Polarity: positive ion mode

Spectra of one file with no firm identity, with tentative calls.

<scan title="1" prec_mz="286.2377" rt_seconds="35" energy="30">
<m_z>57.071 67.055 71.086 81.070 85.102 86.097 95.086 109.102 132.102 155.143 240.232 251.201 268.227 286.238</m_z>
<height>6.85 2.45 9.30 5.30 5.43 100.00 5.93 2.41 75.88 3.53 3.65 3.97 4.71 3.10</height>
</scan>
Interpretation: [M+H]+ of C16H31NO3; a weak lead is 2-(decanoylamino)hexanoic acid, CCCCCCCCCC(=O)NC(CCCC)C(=O)O or something close to it. (p = 0.51).
Peak assignments: m/z 57.071 C4H9+; m/z 71.086 C5H11+; m/z 81.070 C6H9+; m/z 85.102 C6H13+; m/z 86.097 C5H12N+; m/z 95.086 C7H11+; m/z 132.102 C6H14NO2+; m/z 268.227 C16H30NO2+ (loss of H2O); m/z 286.238 precursor
Possible structures for C16H31NO3 [M+H]+ (probability): Leu-C10:0, CCCCCCCCCC(=O)NC(CC(C)C)C(=O)O: 0.30; 2-(decanoylamino)hexanoic acid, CCCCCCCCCC(=O)NC(CCCC)C(=O)O: 0.04; 2-(decanoylamino)-3-methylpentanoic acid, CCCCCCCCCC(=O)NC(C(=O)O)C(C)CC (in silico): 0.03; other: 0.63

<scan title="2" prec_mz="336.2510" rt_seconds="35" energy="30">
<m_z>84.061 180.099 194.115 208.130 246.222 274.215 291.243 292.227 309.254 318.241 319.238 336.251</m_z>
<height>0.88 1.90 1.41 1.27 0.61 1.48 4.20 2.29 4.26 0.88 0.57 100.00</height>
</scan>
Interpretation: Tentative composition C18H35NNaO3+.

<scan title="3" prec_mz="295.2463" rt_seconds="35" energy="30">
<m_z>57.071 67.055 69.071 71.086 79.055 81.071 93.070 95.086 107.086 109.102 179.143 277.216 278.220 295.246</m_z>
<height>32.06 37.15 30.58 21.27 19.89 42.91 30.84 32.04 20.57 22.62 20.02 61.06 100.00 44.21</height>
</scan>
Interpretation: The ion is C18H32NO2+. The selected precursor is its M+1 isotope peak. (p = 0.97)
